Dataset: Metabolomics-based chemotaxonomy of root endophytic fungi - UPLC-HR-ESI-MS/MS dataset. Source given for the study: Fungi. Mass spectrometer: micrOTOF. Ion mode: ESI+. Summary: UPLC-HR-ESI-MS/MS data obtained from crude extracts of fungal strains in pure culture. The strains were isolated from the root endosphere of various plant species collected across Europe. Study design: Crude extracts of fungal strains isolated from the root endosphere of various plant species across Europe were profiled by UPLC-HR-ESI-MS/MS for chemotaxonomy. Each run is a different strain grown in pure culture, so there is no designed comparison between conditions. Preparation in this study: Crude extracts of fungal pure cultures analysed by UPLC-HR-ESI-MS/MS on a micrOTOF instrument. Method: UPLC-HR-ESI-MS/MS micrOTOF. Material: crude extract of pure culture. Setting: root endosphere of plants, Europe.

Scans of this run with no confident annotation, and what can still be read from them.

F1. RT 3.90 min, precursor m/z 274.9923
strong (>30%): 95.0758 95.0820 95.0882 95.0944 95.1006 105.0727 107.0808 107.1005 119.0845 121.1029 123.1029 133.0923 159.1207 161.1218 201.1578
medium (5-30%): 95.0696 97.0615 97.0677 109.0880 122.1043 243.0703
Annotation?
Best ion formula, uncertain: C10H15Cl4+. Some main peaks are unassigned, so the spectrum may be mixed.

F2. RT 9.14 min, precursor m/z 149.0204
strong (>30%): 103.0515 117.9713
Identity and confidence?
Reads as inorganic or metal-containing ion. This scan alone may not settle the call. Estimated probability 0.62.
